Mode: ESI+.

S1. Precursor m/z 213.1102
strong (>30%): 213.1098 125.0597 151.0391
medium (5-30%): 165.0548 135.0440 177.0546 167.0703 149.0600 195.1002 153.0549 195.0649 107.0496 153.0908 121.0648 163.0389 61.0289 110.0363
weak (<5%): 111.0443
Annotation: Best ion formula, uncertain: C9H18NaO4+. The call may need more than this one scan. Observed at 54 s.

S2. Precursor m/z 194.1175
strong (>30%): 194.1176 [C11H16NO2+ precursor] 135.0441 [C8H7O2+ (loss of C3H9N)]
medium (5-30%): 58.0657 [C3H8N+]
weak (<5%): 188.9244 107.0490 [C7H7O+ (loss of C4H9NO)]
Annotation: Likely formula C11H16NO2 ([M]+, ion C11H16NO2+). Estimated probability 0.88. Observed at 54 s.
Possible structures for C11H16NO2 [M]+ (probability): (4-carboxyphenyl)methyl-trimethylazanium, C[N+](C)(C)Cc1ccc(C(=O)O)cc1 (0.51); (3-carboxyphenyl)methyl-trimethylazanium, C[N+](C)(C)Cc1cccc(C(=O)O)c1 (0.06); something else (0.43)

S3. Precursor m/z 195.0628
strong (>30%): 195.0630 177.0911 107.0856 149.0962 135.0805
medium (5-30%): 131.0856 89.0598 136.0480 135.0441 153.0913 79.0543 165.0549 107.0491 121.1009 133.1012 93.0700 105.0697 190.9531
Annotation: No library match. No formula scored well. Small ions: 93.0700 C7H9+, 89.0598 C4H9O2+, 79.0543 C6H7+. Often a marker: 89.0598 (polyethylene glycol unit); isomers are possible. Observed at 55 s.

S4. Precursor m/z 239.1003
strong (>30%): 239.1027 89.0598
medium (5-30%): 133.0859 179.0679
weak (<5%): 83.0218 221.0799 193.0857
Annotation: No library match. No formula scored well. Small ions: 133.0859 C6H13O3+, 89.0598 C4H9O2+. Often a marker: 133.0859 (polyethylene glycol unit), 89.0598 (polyethylene glycol unit); isomers are possible. Observed at 56 s.

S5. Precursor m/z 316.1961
strong (>30%): 87.0442 [C4H7O2+] 104.1069
medium (5-30%): 216.1235 [C10H18NO4+] 175.0968 263.1482 [C12H23O6+ (loss of 2 H2O + NH3)] 78.1095 83.9970 146.9012
Annotation: Best ion formula, uncertain: C12H30NO8+. Another ion of the same compound would help confirm this. Estimated probability 0.74. Observed at 57 s.

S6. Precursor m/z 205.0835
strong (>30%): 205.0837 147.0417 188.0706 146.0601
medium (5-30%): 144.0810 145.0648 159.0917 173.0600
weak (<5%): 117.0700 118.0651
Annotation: Best ion formula, uncertain: C10H14NaO3+. This scan alone may not settle the call. Observed at 59 s.

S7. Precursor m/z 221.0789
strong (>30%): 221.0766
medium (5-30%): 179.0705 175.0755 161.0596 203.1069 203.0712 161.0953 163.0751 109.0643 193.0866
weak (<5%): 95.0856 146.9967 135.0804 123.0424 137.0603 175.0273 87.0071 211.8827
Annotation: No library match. No formula scored well. Small ions: 137.0603 C8H9O2+, 135.0804 C9H11O+, 95.0856 C7H11+, 87.0071 C3H3O3+. Observed at 59 s.

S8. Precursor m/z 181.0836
strong (>30%): 181.0847 [C8H14NaO3+ precursor]
medium (5-30%): 135.0805 93.0700 [C7H9+ (loss of CH5NaO3)] 121.0649 [C8H9O+ (loss of H5NaO2)] 163.0755 95.0492 [C6H7O+ (loss of C2H7NaO2)] 99.0442 [C5H7O2+ (loss of C3H7NaO)] 166.0627 91.0543 [C7H7+ (loss of CH7NaO3)] 139.0753 [C8H11O2+ (loss of H3NaO)] 123.0441
weak (<5%): 107.0856 [C8H11+ (loss of H3NaO3)] 153.0912 149.0598 111.0804 [C7H11O+ (loss of CH3NaO2)] 103.0541 [C8H7+ (loss of H7NaO3)] 83.0495 [C5H7O+ (loss of C3H7NaO2)] 117.0700
Annotation: Best ion formula, uncertain: C8H14NaO3+. The call may need more than this one scan. Estimated probability 0.72. Observed at 61 s.

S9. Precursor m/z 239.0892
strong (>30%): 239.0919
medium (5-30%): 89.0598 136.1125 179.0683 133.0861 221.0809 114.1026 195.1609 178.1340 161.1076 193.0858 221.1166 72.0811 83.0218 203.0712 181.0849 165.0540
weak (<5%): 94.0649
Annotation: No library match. No formula scored well. Neutral losses: C2H4O2 to 179.0683. Small ions: 133.0861 C6H13O3+, 114.1026 C5H12N3+, 94.0649 C6H8N+, 89.0598 C4H9O2+, 72.0811 C4H10N+. Often a marker: 133.0861 (polyethylene glycol unit), 89.0598 (polyethylene glycol unit); isomers are possible. Observed at 62 s.

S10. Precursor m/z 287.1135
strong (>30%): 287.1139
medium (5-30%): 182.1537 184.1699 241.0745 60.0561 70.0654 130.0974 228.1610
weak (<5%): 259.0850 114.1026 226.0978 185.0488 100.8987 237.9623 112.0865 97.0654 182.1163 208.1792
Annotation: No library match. No formula scored well. Small ions: 130.0974 C5H12N3O+, 114.1026 C5H12N3+, 112.0865 C5H10N3+, 97.0654 C6H9O+, 70.0654 C4H8N+. Often a marker: 70.0654 (proline immonium); isomers are possible. Observed at 66 s.

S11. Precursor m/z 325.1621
strong (>30%): 325.1627 [C15H26NaO6+ precursor]
medium (5-30%): 307.1165 265.1056 [C12H18NaO5+ (loss of C3H8O)] 307.1514 [C15H24NaO5+ (loss of H2O)] 267.1196 [C12H20NaO5+ (loss of C3H6O)] 276.7314
Annotation: Ion formula C15H26NaO6+; adduct and structure open. Estimated probability 0.91. Observed at 67 s.
Possible structures for C15H26O6 [M+Na]+ (probability): CC(=O)CC1OCC(O)C(O)C1CC1OC1C(C)C(C)O (0.37); CC(=O)CC1OCC(CC2OC2C(C)C(C)O)C(O)C1O (0.12); something else (0.51)

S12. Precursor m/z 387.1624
strong (>30%): 387.1614 [C16H28NaO9+ precursor]
medium (5-30%): 203.0524 [C6H12NaO6+] 207.0992 [C10H16NaO3+]
weak (<5%): 369.1513 [C16H26NaO8+ (loss of H2O)] 243.0552 129.8252 384.0935 140.0317 161.1227 184.9182 152.1444 58.0170
Annotation: Ion formula C16H28NaO9+; adduct and structure open. This scan alone may not settle the call. Estimated probability 0.91. Observed at 68 s.

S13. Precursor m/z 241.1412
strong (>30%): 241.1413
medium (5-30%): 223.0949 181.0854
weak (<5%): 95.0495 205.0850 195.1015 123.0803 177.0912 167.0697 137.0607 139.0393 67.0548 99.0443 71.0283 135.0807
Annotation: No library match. No formula scored well. Observed at 72 s.

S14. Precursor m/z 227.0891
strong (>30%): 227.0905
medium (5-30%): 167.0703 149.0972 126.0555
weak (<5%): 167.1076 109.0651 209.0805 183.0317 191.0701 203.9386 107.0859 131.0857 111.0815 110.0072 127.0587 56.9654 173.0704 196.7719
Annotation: Best ion formula, uncertain: C9H16NaO5+. This scan alone may not settle the call. Observed at 73 s.

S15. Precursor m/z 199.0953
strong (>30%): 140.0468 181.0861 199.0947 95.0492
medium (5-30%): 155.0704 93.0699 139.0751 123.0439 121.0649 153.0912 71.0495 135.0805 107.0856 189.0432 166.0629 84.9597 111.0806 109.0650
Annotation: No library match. No formula scored well. Neutral losses: C2H4O2 to 139.0751. Small ions: 155.0704 C8H11O3+, 153.0912 C9H13O2+, 135.0805 C9H11O+, 123.0439 C7H7O2+, 121.0649 C8H9O+, 111.0806 C7H11O+, 109.0650 C7H9O+, 107.0856 C8H11+, 95.0492 C6H7O+, 93.0699 C7H9+, 71.0495 C4H7O+. Observed at 78 s.

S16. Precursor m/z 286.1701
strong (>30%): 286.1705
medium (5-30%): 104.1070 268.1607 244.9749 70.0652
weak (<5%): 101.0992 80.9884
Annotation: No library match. No formula scored well. Neutral losses: H2O to 268.1607. Small ions: 104.1070 C5H14NO+, 70.0652 C4H8N+. Often a marker: 104.1070 (choline), 70.0652 (proline immonium); isomers are possible. Observed at 79 s.

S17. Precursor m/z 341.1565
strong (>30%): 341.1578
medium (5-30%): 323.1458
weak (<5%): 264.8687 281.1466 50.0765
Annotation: Best ion formula, uncertain: C15H26NaO7+. Observed at 82 s.

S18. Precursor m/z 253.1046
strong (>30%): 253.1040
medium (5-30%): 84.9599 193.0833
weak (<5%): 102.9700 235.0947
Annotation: Best ion formula, uncertain: C11H18NaO5+. Observed at 84 s.

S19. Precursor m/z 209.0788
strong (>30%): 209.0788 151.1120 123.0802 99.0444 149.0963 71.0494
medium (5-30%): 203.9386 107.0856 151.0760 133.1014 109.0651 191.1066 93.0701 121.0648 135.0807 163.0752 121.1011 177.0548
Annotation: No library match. No formula scored well. Small ions: 123.0802 C8H11O+, 121.1011 C9H13+, 109.0651 C7H9O+, 107.0856 C8H11+, 99.0444 C5H7O2+, 93.0701 C7H9+, 71.0494 C4H7O+. Observed at 85 s.

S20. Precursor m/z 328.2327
strong (>30%): 89.0598 [C4H9O2+] 283.1753 [C12H27O7+ (loss of C2H7N)] 133.0860 [C6H13O3+]
medium (5-30%): 177.1123 [C8H17O4+] 195.1227 [C8H19O5+]
weak (<5%): 328.2324 [C14H34NO7+ precursor] 239.1494 [C10H23O6+ (loss of C4H11NO)]
Annotation: Tentatively CCOCCOCCOCCOCCOCCOCCO (C14H30O7, [M+NH4]+). Class: Organooxygen compounds. Estimated probability 0.63. Observed at 86 s.
Possible structures for C14H30O7 [M+NH4]+ (probability): CCOCCOCCOCCOCCOCCOCCO (0.63); something else (0.37)

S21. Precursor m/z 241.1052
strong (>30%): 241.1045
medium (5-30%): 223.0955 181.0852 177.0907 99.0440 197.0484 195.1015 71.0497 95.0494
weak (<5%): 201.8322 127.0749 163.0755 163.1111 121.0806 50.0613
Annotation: Ion formula C10H18NaO5+; adduct and structure open. This scan alone may not settle the call. Observed at 87 s.

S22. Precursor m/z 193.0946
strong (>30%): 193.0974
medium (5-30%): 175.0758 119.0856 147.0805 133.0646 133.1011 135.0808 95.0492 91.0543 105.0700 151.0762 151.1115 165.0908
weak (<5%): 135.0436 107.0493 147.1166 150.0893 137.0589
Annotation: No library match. No formula scored well. Neutral losses: HNCO to 150.0893. Small ions: 95.0492 C6H7O+. Observed at 87 s.

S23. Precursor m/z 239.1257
strong (>30%): 239.1259 [C11H20NaO4+ precursor]
medium (5-30%): 89.0600 [C4H9O2+] 221.1169 179.0703 193.0839 [C9H14NaO3+ (loss of C2H6O)]
weak (<5%): 153.0912 [C9H13O2+ (loss of C2H7NaO2)] 133.0858 [C6H13O3+] 109.0649 [C7H9O+] 99.0440 [C5H7O2+] 179.1067 [C11H15O2+ (loss of H5NaO2)] 97.0649 [C6H9O+] 123.0802 [C8H11O+] 140.0836 125.0601 [C7H9O2+] 105.0695 [C8H9+] 161.0963 [C11H13O+ (loss of H7NaO3)] 182.8134 119.0849 [C9H11+]
Annotation: Likely formula C11H20O4 ([M+Na]+, ion C11H20NaO4+). This scan alone may not settle the call. Estimated probability 0.92. Observed at 90 s.

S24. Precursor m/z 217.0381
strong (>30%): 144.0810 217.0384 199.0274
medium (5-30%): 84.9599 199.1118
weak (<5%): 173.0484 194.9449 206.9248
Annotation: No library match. No formula scored well. Neutral losses: H2O to 199.0274. Observed at 92 s.

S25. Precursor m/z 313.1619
strong (>30%): 313.1620 [C14H26NaO6+ precursor]
medium (5-30%): 151.0390 [C8H7O3+] 295.1164 181.0837 [C8H14NaO3+]
weak (<5%): 225.2752 86.0846 83.0829 253.1041 [C11H18NaO5+ (loss of C3H8O)] 237.0318 127.0388 [C6H7O3+] 101.9725
Annotation: Best ion formula, uncertain: C14H26NaO6+. Estimated probability 0.74. Observed at 93 s.
Possible structures for C14H26O6 [M+Na]+ (probability): 6-[2-(2-butoxyethoxy)ethoxy]-6-oxohexanoic acid, CCCCOCCOCCOC(=O)CCCCC(=O)O (0.12); CC(O)CC(=O)OCCC(C)CCOC(=O)CC(C)O (0.04); ethyl 6-(1-butoxyethylperoxy)-6-oxohexanoate, CCCCOC(C)OOC(=O)CCCCC(=O)OCC (0.04); something else (0.80)

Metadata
Organism or sample type: Homo sapiens
Mass spectrometer: Q Exactive
Sample metadata: material: skin swab; clinical group: Staphylococcus aureus device infection; time: day 6; treatment: bacteriophage therapy with antibiotics; method: C18 reverse phase, positive ESI, Q Exactive; extract: ethanol-water (1:1)
Dataset: Bacteriophage
Keywords: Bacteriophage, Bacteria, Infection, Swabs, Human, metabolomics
